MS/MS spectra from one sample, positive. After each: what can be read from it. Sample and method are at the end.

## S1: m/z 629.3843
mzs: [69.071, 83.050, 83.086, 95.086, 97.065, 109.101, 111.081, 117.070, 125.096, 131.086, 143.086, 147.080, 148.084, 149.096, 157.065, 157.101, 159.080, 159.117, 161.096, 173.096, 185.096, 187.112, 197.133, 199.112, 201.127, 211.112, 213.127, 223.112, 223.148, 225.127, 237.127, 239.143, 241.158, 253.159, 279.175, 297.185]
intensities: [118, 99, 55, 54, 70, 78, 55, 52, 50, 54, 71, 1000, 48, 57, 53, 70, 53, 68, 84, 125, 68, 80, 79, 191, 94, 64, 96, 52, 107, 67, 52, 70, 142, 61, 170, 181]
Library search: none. Formula: undetermined. Small ions: 159.117 C12H15+, 157.101 C12H13+, 149.096 C10H13O+, 143.086 C11H11+, 131.086 C10H11+, 125.096 C8H13O+, 117.070 C9H9+, 111.081 C7H11O+, 109.101 C8H13+, 97.065 C6H9O+, 95.086 C7H11+, 83.086 C6H11+, 83.050 C5H7O+. Observed at 6.1 min.

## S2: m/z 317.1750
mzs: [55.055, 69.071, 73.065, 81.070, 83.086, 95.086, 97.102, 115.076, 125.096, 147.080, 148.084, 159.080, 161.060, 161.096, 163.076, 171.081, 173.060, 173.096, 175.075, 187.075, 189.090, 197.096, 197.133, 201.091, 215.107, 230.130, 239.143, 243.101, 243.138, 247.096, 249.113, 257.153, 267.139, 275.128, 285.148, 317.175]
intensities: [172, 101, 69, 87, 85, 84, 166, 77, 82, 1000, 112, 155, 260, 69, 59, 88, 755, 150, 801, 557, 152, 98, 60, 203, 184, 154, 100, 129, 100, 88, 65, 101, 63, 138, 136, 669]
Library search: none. Formula: undetermined. Small ions: 125.096 C8H13O+, 115.076 C6H11O2+, 97.102 C7H13+, 95.086 C7H11+, 83.086 C6H11+, 81.070 C6H9+, 73.065 C4H9O+, 69.071 C5H9+. Observed at 6.1 min.

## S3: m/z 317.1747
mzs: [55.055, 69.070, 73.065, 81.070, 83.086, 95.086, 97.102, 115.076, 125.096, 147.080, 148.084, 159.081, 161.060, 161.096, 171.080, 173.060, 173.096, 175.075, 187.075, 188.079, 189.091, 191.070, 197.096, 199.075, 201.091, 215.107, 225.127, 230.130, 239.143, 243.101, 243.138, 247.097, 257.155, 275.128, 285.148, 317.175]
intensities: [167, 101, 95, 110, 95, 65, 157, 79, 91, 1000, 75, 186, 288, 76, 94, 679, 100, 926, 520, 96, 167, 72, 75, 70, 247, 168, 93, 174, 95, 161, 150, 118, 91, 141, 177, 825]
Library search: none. Formula: undetermined. Small ions: 125.096 C8H13O+, 115.076 C6H11O2+, 97.102 C7H13+, 95.086 C7H11+, 83.086 C6H11+, 81.070 C6H9+, 73.065 C4H9O+, 69.070 C5H9+. Observed at 6.1 min.

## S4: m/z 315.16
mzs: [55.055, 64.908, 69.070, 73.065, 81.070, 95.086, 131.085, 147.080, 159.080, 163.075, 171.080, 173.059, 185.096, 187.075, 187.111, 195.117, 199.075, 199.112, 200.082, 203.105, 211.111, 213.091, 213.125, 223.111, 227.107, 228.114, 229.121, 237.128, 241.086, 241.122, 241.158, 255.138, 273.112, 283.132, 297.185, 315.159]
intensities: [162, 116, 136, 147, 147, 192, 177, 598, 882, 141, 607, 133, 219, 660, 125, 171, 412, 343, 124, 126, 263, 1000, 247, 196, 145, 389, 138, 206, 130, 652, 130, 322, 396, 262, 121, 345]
Probably not a sample metabolite as such: calcium adduct ion, CaC16H28O2Na+. Confidence 0.64. Observed at 6.0 min.

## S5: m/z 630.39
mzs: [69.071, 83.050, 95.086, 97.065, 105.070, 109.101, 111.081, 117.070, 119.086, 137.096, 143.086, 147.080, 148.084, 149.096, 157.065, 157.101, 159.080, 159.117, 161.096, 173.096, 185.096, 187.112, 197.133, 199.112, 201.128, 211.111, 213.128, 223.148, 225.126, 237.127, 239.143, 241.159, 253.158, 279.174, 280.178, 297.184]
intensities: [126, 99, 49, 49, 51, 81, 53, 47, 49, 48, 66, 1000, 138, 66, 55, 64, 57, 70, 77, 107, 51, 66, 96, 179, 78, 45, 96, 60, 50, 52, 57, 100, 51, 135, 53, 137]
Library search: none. Formula: undetermined. Small ions: 159.117 C12H15+, 157.101 C12H13+, 149.096 C10H13O+, 143.086 C11H11+, 111.081 C7H11O+, 109.101 C8H13+, 105.070 C8H9+, 83.050 C5H7O+, 69.071 C5H9+. Observed at 6.1 min.

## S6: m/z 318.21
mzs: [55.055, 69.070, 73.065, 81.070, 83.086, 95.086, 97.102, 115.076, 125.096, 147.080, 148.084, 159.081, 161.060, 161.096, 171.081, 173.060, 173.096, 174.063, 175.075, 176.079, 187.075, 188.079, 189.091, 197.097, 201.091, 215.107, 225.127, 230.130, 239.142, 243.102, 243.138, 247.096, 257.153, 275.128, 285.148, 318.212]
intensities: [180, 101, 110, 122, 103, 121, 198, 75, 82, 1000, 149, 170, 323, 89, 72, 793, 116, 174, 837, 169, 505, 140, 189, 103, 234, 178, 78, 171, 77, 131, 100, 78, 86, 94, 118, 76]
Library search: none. Formula: undetermined. Small ions: 125.096 C8H13O+, 115.076 C6H11O2+, 97.102 C7H13+, 95.086 C7H11+, 83.086 C6H11+, 81.070 C6H9+, 73.065 C4H9O+, 69.070 C5H9+. Observed at 6.0 min.

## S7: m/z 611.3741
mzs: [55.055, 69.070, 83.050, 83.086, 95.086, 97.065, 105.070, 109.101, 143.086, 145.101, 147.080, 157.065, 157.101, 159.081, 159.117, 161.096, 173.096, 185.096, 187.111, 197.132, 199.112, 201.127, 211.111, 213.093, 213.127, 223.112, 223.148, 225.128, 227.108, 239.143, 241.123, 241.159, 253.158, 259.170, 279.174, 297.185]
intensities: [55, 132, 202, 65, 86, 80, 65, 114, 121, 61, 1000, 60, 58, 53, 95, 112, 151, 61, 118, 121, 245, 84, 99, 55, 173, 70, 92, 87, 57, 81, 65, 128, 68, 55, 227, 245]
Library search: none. Formula: undetermined. Small ions: 159.117 C12H15+, 157.101 C12H13+, 145.101 C11H13+, 143.086 C11H11+, 109.101 C8H13+, 105.070 C8H9+, 97.065 C6H9O+, 95.086 C7H11+, 83.086 C6H11+, 83.050 C5H7O+, 69.070 C5H9+. Observed at 6.0 min.

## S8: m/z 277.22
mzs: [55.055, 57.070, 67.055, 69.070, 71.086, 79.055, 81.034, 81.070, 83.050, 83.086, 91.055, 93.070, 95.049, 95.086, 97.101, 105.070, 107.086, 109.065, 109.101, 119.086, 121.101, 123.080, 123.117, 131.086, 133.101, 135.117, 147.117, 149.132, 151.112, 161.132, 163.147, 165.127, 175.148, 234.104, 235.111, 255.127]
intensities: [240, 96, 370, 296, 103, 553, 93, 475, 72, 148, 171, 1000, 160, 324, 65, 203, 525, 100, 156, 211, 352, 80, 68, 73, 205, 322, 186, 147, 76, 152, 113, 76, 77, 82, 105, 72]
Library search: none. Formula: undetermined. Small ions: 71.086 C5H11+, 69.070 C5H9+, 67.055 C5H7+, 57.070 C4H9+. Observed at 6.1 min.

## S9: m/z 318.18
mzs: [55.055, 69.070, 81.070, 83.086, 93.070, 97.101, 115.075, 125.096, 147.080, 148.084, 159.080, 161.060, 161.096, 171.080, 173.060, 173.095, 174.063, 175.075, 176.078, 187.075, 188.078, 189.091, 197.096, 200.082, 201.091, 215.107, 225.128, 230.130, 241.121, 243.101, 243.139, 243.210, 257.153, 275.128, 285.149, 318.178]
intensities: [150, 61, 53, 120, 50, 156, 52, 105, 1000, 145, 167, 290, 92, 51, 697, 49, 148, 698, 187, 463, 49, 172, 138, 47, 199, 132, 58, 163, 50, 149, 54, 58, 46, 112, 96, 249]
Probably not a sample metabolite as such: calcium adduct ion, CaC11H31N2O4Na+. Confidence 0.51. Observed at 6.1 min.

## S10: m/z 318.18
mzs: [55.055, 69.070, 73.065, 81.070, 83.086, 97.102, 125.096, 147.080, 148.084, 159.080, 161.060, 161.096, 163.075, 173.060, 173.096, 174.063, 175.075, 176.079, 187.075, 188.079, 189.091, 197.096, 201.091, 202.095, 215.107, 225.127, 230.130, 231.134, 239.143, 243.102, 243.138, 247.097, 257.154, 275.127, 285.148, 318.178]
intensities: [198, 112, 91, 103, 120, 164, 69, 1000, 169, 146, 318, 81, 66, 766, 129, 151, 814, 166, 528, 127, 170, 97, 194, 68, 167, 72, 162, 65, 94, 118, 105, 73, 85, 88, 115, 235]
Probably not a sample metabolite as such: calcium adduct ion, CaC11H31N2O4Na+. Confidence 0.51. Observed at 6.1 min.

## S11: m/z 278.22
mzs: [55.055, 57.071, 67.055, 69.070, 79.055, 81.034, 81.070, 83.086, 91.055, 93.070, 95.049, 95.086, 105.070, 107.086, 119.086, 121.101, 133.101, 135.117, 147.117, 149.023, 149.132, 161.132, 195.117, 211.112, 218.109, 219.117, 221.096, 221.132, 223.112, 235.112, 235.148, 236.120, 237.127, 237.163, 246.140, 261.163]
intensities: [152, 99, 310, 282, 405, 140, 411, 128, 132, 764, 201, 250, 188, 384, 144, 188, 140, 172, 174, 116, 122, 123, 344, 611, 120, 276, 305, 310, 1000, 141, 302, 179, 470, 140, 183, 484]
Tentative composition C18H29O2+. What was isolated is the M+1 isotope of that ion. Observed at 6.1 min.

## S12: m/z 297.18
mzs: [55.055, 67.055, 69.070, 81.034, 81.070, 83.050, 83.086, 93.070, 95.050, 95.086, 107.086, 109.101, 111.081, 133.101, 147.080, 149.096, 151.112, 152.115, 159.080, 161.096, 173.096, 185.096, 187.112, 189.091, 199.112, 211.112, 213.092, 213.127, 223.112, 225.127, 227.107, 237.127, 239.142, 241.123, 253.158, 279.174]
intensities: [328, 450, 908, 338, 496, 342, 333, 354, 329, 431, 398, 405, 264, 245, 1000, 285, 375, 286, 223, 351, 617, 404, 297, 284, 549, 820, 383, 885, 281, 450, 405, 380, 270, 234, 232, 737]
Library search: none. Formula: undetermined. Small ions: 151.112 C10H15O+, 149.096 C10H13O+, 133.101 C10H13+, 111.081 C7H11O+, 109.101 C8H13+, 107.086 C8H11+, 95.086 C7H11+, 95.050 C6H7O+, 93.070 C7H9+, 83.086 C6H11+, 83.050 C5H7O+, 81.070 C6H9+, 81.034 C5H5O+, 69.070 C5H9+. Observed at 6.0 min.

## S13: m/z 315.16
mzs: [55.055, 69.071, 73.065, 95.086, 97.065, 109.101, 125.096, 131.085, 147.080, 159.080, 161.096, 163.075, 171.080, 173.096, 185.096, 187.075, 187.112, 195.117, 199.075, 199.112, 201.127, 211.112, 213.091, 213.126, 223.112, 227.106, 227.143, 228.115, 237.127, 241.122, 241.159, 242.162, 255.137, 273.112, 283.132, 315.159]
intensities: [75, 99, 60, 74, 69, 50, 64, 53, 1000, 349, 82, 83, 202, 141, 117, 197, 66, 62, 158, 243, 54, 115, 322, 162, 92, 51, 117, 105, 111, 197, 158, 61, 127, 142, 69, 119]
Probably not a sample metabolite as such: calcium adduct ion, CaC16H28O2Na+. Confidence 0.63. Observed at 6.1 min.

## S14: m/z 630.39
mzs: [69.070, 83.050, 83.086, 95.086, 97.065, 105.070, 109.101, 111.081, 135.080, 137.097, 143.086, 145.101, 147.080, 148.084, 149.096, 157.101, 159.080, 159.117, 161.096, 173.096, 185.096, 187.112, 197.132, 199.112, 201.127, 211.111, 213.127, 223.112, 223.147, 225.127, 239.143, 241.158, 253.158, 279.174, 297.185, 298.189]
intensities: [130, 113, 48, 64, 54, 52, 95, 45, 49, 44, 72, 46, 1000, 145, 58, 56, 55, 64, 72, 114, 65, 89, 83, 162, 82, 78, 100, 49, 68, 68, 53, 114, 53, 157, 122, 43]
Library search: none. Formula: undetermined. Small ions: 159.117 C12H15+, 157.101 C12H13+, 149.096 C10H13O+, 143.086 C11H11+, 109.101 C8H13+, 105.070 C8H9+, 97.065 C6H9O+, 95.086 C7H11+, 83.050 C5H7O+, 69.070 C5H9+. Observed at 6.0 min.

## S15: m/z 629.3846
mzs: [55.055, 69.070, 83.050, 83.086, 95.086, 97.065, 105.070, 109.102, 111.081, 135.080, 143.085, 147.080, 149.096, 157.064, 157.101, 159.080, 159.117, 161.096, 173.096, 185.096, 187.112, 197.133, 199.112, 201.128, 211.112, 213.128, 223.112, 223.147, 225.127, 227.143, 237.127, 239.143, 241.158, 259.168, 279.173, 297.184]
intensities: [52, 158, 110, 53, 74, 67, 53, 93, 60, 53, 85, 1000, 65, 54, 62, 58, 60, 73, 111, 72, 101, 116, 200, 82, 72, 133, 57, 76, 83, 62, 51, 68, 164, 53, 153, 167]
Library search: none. Formula: undetermined. Small ions: 159.117 C12H15+, 157.101 C12H13+, 157.064 C11H9O+, 149.096 C10H13O+, 143.085 C11H11+, 135.080 C9H11O+, 111.081 C7H11O+, 109.102 C8H13+, 105.070 C8H9+, 97.065 C6H9O+, 95.086 C7H11+, 83.086 C6H11+, 83.050 C5H7O+, 69.070 C5H9+, 55.055 C4H7+. Observed at 6.1 min.

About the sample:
Organism: Euphorbiaceae
Acquired on: Q-Exactive Plus
Study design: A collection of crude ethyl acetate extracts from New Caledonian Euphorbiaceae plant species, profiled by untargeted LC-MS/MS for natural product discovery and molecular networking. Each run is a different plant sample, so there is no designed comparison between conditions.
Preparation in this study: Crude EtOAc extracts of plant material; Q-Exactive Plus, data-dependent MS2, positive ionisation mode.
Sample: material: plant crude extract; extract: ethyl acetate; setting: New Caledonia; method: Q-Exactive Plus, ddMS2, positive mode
Title: New Caledonian Euphorbiaceae part1
